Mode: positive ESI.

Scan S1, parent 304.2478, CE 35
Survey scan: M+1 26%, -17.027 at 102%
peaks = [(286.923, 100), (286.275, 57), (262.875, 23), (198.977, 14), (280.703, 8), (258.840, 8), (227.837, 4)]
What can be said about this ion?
Tentative composition C16H34NO4+. This ion alone may not settle the call. Much of the strong signal is not assigned to this ion. Retention time: 22.0 min.

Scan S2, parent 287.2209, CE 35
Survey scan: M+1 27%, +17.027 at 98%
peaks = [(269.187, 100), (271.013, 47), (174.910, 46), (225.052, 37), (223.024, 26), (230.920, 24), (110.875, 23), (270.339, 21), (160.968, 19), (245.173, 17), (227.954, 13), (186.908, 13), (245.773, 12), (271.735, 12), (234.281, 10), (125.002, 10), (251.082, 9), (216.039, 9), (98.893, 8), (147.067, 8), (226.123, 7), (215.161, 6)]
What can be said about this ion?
Tentative composition C16H31O4+. A better scan would help confirm this. Much of the strong signal is not assigned to this ion. Retention time: 22.0 min.

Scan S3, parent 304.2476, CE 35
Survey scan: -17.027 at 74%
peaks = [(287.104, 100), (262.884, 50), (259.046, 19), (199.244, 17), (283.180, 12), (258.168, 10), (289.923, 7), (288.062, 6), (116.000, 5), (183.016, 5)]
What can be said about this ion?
Tentative composition C16H34NO4+. This ion alone may not settle the call. Much of the strong signal is not assigned to this ion. Retention time: 22.1 min.

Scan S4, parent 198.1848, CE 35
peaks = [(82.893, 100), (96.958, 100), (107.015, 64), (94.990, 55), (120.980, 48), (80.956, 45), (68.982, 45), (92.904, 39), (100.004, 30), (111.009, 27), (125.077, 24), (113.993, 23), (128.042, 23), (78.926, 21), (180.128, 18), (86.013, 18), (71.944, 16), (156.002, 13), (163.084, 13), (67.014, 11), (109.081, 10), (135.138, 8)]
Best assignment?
Tentative composition C12H24NO+. Much of the strong signal is not assigned to this ion. Retention time: 22.1 min.

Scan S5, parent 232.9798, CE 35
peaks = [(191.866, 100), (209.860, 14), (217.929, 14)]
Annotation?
Likely inorganic or metal-containing ion. A better scan would help confirm this. Retention time: 22.2 min.

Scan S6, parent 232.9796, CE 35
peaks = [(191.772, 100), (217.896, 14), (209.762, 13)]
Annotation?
Likely inorganic or metal-containing ion. A better scan would help confirm this. Retention time: 22.2 min.

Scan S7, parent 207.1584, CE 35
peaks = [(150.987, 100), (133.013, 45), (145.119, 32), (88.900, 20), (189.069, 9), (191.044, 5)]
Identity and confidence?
Tentative composition C10H23O4+. A better scan would help confirm this. Much of the strong signal is not assigned to this ion. The spectrum may be mixed. Retention time: 22.3 min.

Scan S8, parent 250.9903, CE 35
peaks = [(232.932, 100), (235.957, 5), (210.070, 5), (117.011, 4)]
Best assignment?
Likely inorganic or metal-containing ion. The spectrum may be mixed. Retention time: 22.5 min.

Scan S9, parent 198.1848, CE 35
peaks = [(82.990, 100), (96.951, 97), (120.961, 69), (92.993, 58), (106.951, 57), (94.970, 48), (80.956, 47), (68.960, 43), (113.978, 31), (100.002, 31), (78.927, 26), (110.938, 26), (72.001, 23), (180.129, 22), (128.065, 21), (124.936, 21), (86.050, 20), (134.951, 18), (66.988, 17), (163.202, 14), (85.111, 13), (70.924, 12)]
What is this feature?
Tentative composition C12H24NO+. Much of the strong signal is not assigned to this ion. The spectrum may be mixed. Retention time: 22.6 min.

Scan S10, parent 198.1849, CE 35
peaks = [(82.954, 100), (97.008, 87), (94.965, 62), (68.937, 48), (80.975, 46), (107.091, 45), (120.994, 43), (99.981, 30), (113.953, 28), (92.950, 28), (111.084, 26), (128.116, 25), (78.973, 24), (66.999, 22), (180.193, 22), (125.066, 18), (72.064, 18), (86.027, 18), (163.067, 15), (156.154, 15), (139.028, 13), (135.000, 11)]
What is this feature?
Tentative composition C12H24NO+. Much of the strong signal is not assigned to this ion. Retention time: 22.6 min.

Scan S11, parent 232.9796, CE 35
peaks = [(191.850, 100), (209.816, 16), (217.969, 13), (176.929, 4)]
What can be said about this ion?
Likely inorganic or metal-containing ion. A better scan would help confirm this. Retention time: 22.7 min.

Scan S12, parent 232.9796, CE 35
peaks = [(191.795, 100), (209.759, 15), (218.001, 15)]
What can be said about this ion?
Likely inorganic or metal-containing ion. The spectrum may be mixed. Retention time: 22.7 min.

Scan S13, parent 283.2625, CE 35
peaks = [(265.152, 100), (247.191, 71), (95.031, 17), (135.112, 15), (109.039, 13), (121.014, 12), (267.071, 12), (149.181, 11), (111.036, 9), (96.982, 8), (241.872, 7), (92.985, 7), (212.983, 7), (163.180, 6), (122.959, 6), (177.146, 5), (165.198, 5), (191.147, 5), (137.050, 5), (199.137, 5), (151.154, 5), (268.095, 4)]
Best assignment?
No formula scored well. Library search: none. The spectrum may be mixed. Retention time: 22.8 min.

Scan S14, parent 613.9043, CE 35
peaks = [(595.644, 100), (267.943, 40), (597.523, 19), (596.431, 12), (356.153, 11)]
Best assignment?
Likely inorganic or metal-containing ion. Retention time: 22.9 min.

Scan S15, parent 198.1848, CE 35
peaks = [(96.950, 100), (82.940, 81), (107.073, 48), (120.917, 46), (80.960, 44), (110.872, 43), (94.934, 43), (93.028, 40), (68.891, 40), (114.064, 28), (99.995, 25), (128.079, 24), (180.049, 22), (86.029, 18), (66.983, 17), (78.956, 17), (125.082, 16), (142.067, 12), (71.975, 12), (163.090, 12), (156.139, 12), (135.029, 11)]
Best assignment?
Neutral losses: C3H6 to 156.139. No formula scored well. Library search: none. Retention time: 23.0 min.

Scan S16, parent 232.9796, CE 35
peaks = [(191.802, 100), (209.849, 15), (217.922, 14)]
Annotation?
Likely inorganic or metal-containing ion. Retention time: 23.1 min.

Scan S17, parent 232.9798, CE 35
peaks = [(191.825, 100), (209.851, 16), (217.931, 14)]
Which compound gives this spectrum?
Likely inorganic or metal-containing ion. A better scan would help confirm this. Retention time: 23.2 min.

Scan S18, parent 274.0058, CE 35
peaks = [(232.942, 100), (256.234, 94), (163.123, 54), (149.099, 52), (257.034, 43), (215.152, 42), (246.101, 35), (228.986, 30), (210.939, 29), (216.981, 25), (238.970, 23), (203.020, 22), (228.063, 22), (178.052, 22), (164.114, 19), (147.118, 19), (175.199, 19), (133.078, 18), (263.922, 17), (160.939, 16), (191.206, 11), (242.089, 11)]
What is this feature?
Neutral losses: H2O + NH3 to 238.970, CH3NO to 228.986. No formula scored well. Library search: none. Retention time: 23.3 min.

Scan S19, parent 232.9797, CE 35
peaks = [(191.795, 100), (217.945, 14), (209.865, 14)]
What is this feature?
Likely inorganic or metal-containing ion. A better scan would help confirm this. Retention time: 23.6 min.

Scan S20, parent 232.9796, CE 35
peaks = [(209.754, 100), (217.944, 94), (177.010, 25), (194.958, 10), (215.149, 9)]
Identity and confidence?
Likely inorganic or metal-containing ion. A better scan would help confirm this. Retention time: 23.6 min.

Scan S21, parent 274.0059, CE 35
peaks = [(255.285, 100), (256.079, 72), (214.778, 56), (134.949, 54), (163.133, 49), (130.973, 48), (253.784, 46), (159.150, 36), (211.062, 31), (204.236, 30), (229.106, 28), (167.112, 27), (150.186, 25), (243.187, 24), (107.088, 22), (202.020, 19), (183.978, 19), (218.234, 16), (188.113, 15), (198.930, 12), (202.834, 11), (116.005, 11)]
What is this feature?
No formula scored well. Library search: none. Retention time: 23.6 min.

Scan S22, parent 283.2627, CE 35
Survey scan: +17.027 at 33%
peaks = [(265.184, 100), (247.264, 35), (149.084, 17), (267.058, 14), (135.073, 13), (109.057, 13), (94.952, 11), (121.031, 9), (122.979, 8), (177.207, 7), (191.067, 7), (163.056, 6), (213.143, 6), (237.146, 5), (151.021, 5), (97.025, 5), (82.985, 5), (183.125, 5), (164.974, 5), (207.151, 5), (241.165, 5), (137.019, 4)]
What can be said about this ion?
Tentative composition C18H35O2+. Much of the strong signal is not assigned to this ion. Retention time: 23.8 min.

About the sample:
Acquired on: LTQ-FT (Thermo Fisher Scientific)
This injection: blank or medium control
Project: LC-MS analysis of parsley
